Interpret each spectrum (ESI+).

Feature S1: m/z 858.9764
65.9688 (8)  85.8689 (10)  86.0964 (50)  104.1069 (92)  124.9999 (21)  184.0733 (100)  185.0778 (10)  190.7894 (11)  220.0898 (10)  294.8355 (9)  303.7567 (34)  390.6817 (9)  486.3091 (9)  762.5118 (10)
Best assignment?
Fragments with one fitting formula: 104.1069 C5H14NO+, 86.0964 C5H12N+. Possible markers: 104.1069 (choline). The spectrum may be mixed. RT = 9.4 min Collision energy 40.

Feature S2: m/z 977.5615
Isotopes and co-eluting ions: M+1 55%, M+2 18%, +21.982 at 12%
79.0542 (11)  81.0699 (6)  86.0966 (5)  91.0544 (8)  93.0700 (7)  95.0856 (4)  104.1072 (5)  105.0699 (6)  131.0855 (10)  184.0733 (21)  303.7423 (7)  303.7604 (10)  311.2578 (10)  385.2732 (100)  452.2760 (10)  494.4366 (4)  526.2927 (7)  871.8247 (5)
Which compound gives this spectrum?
Fragments with one fitting formula: 131.0855 C10H11+, 105.0699 C8H9+, 93.0700 C7H9+, 91.0544 C7H7+, 81.0699 C6H9+, 79.0542 C6H7+. RT = 9.3 min Collision energy 40.

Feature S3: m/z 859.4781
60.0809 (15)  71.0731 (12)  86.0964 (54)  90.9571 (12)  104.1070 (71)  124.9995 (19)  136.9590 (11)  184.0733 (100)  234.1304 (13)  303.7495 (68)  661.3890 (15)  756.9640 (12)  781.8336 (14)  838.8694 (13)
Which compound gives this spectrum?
Fragments with one fitting formula: 104.1070 C5H14NO+, 86.0964 C5H12N+, 60.0809 C3H10N+. Possible markers: 104.1070 (choline). The spectrum may be mixed. RT = 9.4 min Collision energy 40.

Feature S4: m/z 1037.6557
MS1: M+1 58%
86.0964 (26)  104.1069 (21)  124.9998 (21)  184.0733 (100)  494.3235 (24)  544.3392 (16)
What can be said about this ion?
Fragments with one fitting formula: 104.1069 C5H14NO+, 86.0964 C5H12N+. Possible markers: 104.1069 (choline). RT = 9.3 min Collision energy 40.

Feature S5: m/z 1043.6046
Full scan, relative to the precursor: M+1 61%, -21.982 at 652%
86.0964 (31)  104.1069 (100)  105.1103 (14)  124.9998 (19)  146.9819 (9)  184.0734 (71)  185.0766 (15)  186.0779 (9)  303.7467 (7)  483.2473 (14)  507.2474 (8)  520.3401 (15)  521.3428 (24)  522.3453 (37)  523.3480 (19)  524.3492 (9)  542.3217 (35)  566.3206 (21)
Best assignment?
Fragments with one fitting formula: 104.1069 C5H14NO+, 86.0964 C5H12N+. Possible markers: 104.1069 (choline). RT = 9.4 min Collision energy 40.

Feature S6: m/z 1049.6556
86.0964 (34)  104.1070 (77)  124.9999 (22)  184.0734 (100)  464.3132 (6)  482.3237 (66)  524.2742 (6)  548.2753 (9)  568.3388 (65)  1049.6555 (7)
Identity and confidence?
Fragments with one fitting formula: 104.1070 C5H14NO+, 86.0964 C5H12N+. Possible markers: 104.1070 (choline). RT = 9.4 min Collision energy 40.

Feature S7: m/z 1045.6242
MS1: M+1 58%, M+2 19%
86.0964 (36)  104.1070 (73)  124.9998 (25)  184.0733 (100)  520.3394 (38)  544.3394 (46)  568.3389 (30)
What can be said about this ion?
Fragments with one fitting formula: 104.1070 C5H14NO+, 86.0964 C5H12N+. Possible markers: 104.1070 (choline). RT = 9.4 min Collision energy 40.

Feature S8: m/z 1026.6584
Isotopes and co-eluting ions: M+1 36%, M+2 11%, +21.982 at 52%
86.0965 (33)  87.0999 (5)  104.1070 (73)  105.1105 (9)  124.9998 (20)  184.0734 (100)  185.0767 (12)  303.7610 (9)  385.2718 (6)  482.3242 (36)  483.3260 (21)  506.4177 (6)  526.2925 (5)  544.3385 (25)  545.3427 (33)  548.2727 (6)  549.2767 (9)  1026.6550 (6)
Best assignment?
Fragments with one fitting formula: 104.1070 C5H14NO+, 86.0965 C5H12N+. Possible markers: 104.1070 (choline). RT = 9.4 min Collision energy 40.

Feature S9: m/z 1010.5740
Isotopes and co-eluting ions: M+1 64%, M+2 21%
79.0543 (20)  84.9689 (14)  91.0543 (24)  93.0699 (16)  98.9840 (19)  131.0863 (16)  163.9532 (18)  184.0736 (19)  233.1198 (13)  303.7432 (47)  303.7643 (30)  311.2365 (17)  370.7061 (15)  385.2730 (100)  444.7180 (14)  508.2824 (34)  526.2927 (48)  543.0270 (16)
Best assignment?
Fragments with one fitting formula: 131.0863 C10H11+, 93.0699 C7H9+, 91.0543 C7H7+, 79.0543 C6H7+. Possible markers: 91.0543 (benzyl or tropylium). RT = 9.4 min Collision energy 40.

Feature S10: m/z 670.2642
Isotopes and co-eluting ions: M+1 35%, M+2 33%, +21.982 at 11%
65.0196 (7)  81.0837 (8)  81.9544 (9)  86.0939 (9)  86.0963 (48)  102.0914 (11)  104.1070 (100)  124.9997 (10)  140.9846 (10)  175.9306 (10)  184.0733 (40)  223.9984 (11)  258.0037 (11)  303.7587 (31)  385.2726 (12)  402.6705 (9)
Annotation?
Fragments with one fitting formula: 104.1070 C5H14NO+, 102.0914 C5H12NO+, 86.0963 C5H12N+. Possible markers: 104.1070 (choline). RT = 9.3 min Collision energy 40.

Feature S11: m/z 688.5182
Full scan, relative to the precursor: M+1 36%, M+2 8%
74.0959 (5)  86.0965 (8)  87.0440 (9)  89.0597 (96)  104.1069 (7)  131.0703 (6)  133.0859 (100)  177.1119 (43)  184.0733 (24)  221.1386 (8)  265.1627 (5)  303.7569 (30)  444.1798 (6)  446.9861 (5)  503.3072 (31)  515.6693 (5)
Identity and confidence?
Ion C34H74NO12+, likely [M+NH4]+ of C34H70O12; structure open. RT = 9.4 min Collision energy 40.
Candidates for C34H70O12 [M+NH4]+, with the chance of each: CCCCCCCCCCCCOCCOCCOCCOCCOCCOCCOCCOCCOCCOCCOCCO: 36% | CCCCCCCCCCC(C)OCCOCCOCCOCCOCCOCCOCCOCCOCCOCCOCCO (in silico): 4% | not listed: 60%
Peak assignments: 87.0440 C4H7O2+ | 89.0597 C4H9O2+ | 131.0703 C6H11O3+ | 133.0859 C6H13O3+ | 177.1119 C8H17O4+ | 221.1386 C10H21O5+ | 503.3072 C22H47O12+

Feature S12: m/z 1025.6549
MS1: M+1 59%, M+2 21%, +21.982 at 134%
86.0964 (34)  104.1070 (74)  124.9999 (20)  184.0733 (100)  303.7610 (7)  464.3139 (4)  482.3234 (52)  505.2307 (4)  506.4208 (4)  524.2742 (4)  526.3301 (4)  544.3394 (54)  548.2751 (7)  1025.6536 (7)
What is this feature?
Fragments with one fitting formula: 104.1070 C5H14NO+, 86.0964 C5H12N+. Possible markers: 104.1070 (choline). RT = 9.4 min Collision energy 40.

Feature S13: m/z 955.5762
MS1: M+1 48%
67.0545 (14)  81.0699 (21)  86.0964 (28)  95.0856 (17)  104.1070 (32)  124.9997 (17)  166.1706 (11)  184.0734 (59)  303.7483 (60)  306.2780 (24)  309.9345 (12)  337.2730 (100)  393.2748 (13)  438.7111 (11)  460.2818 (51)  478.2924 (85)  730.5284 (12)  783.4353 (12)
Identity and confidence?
Best ion formula, uncertain: C46H89N2O14P2+. Another ion of the same compound would help confirm this. RT = 9.4 min Collision energy 40.
Peak assignments: 67.0545 C5H7+ | 81.0699 C6H9+ | 86.0964 C5H12N+ | 95.0856 C7H11+ | 104.1070 C5H14NO+ | 306.2780 C20H36NO+ | 309.9345 C3H6NO12P2+ | 337.2730 C21H37O3+ | 460.2818 C23H43NO6P+ | 478.2924 C23H45NO7P+ | 783.4353 C36H69N2O12P2+

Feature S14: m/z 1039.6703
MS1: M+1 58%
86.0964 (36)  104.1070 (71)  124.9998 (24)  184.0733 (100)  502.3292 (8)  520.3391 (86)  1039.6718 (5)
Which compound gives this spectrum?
Best ion formula, uncertain: C52H101N2O14P2+. RT = 9.4 min Collision energy 40.
Peak assignments: 86.0964 C5H12N+ | 104.1070 C5H14NO+ | 1039.6718 C52H101N2O14P2+ (precursor)

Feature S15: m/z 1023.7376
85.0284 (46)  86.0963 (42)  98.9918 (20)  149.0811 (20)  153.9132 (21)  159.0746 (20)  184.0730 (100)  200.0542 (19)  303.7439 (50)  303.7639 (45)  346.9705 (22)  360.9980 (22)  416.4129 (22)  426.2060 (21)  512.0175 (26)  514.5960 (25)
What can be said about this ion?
Fragments with one fitting formula: 86.0963 C5H12N+, 85.0284 C4H5O2+. The spectrum may be mixed. RT = 9.3 min Collision energy 40.

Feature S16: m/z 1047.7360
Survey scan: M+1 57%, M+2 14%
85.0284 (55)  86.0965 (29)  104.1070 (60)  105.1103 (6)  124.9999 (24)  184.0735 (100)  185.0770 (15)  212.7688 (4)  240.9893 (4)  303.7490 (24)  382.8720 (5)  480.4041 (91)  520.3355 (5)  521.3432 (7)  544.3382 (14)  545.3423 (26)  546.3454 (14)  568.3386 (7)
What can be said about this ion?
Fragments with one fitting formula: 104.1070 C5H14NO+, 86.0965 C5H12N+, 85.0284 C4H5O2+. Possible markers: 104.1070 (choline). RT = 9.4 min Collision energy 40.

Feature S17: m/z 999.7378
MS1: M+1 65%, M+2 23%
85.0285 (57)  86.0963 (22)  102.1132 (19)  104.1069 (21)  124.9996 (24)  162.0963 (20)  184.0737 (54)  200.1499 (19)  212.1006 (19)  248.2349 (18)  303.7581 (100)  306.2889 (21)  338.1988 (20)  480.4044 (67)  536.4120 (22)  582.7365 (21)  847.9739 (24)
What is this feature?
Fragments with one fitting formula: 104.1069 C5H14NO+, 86.0963 C5H12N+, 85.0285 C4H5O2+. Possible markers: 104.1069 (choline). RT = 9.3 min Collision energy 40.

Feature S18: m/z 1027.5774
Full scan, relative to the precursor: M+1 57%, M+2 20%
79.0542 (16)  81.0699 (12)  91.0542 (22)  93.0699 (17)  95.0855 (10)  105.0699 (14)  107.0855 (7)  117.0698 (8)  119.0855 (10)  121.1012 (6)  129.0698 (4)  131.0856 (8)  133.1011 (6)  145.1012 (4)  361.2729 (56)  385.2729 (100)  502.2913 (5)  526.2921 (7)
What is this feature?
Fragments with one fitting formula: 133.1011 C10H13+, 131.0856 C10H11+, 121.1012 C9H13+, 119.0855 C9H11+, 117.0698 C9H9+, 107.0855 C8H11+, 105.0699 C8H9+, 95.0855 C7H11+, 93.0699 C7H9+, 91.0542 C7H7+, 81.0699 C6H9+, 79.0542 C6H7+. Possible markers: 91.0542 (benzyl or tropylium). RT = 9.3 min Collision energy 40.

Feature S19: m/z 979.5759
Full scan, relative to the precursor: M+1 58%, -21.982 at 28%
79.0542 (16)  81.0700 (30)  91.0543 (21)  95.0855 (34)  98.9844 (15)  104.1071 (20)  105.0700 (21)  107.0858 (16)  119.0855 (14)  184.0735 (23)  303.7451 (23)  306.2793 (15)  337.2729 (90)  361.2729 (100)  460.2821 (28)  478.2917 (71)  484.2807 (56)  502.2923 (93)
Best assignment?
Tentatively the lipid LPC 16:3 (C24H44NO7P, [2M+H]+). Another ion of the same compound would help confirm this. RT = 9.4 min Collision energy 40.
Peak assignments: 79.0542 C6H7+ | 81.0700 C6H9+ | 91.0543 C7H7+ | 95.0855 C7H11+ | 98.9844 H4O4P+ | 104.1071 C5H14NO+ | 105.0700 C8H9+ | 107.0858 C8H11+ | 119.0855 C9H11+ | 306.2793 C20H36NO+ | 337.2729 C21H37O3+ | 361.2729 C23H37O3+ | 478.2917 C23H45NO7P+ | 484.2807 C25H43NO6P+ | 502.2923 C25H45NO7P+

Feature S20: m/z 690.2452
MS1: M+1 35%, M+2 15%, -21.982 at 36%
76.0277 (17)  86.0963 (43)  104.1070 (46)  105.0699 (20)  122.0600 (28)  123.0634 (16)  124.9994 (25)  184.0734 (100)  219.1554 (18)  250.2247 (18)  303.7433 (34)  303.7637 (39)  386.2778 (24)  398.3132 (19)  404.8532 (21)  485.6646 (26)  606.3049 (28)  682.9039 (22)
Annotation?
Fragments with one fitting formula: 122.0600 C7H8NO+, 105.0699 C8H9+, 104.1070 C5H14NO+, 86.0963 C5H12N+. Possible markers: 104.1070 (choline). RT = 9.3 min Collision energy 40.

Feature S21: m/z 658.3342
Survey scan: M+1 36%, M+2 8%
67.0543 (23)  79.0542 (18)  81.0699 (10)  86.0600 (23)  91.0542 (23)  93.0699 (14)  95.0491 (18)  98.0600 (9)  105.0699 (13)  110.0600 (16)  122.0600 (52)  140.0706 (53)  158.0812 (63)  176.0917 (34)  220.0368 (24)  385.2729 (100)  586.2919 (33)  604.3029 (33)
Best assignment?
Neutral losses: 3 H2O to 604.3029. Fragments with one fitting formula: 158.0812 C7H12NO3+, 140.0706 C7H10NO2+, 122.0600 C7H8NO+, 110.0600 C6H8NO+, 105.0699 C8H9+, 98.0600 C5H8NO+, 95.0491 C6H7O+, 93.0699 C7H9+, 91.0542 C7H7+, 86.0600 C4H8NO+, 81.0699 C6H9+, 79.0542 C6H7+, 67.0543 C5H7+. Possible markers: 91.0542 (benzyl or tropylium). Formula candidates: C32H53NO11P+ (score 0.41, explains 100%); C39H48NO8+ (score 0.11, explains 100%). RT = 9.3 min Collision energy 40.

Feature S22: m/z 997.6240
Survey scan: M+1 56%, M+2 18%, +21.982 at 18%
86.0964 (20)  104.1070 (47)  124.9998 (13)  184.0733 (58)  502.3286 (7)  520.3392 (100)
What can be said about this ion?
Fragments with one fitting formula: 104.1070 C5H14NO+, 86.0964 C5H12N+. Possible markers: 104.1070 (choline). RT = 9.4 min Collision energy 40.

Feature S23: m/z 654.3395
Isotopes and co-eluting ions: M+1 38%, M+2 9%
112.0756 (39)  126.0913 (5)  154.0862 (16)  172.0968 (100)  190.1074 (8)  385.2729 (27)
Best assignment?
Formula candidates: C33H53NO10P+ (score 0.58, explains 100%); C40H48NO7+ (score 0.38, explains 97%). The first would be C33H52NO10P as [M+H]+. Under C33H53NO10P+: peaks explained: 190.1074 C8H16NO4+, 172.0968 C8H14NO3+, 154.0862 C8H12NO2+, 126.0913 C7H12NO+, 112.0756 C6H10NO+. RT = 9.3 min Collision energy 40.

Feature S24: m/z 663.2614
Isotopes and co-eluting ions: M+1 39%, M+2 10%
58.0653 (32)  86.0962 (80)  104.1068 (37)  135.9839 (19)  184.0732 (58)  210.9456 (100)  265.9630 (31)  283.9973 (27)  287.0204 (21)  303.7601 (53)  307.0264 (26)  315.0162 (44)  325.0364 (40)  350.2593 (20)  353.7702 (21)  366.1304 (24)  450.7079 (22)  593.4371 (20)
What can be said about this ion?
Fragments with one fitting formula: 104.1068 C5H14NO+, 86.0962 C5H12N+, 58.0653 C3H8N+. Possible markers: 104.1068 (choline). RT = 9.3 min Collision energy 40.

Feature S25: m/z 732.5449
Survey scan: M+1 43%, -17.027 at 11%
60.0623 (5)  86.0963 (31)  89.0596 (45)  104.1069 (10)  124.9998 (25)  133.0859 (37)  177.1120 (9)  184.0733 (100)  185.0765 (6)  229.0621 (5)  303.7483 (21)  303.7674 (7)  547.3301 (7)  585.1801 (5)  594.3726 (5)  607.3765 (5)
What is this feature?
Fragments with one fitting formula: 133.0859 C6H13O3+, 104.1069 C5H14NO+, 89.0596 C4H9O2+, 86.0963 C5H12N+. Possible markers: 133.0859 (polyethylene glycol unit), 89.0596 (polyethylene glycol unit). RT = 9.4 min Collision energy 40.

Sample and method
Species: Homo sapiens
Mass spectrometer: Thermo Q Exactive HF-X Orbitrap
Sample metadata: method: reversed phase C18, positive mode; material: monocytes (cultured cells); treatment: beta-glucan; chromatography: Reversed phase; ACQUITY UPLC BEH C18 (100 x 2.1mm,1.7um); sample source: Cultured cells
Project: Lactate activates trained immunity by fueling the tricarboxylic acid cycle and regulating histone lactylation
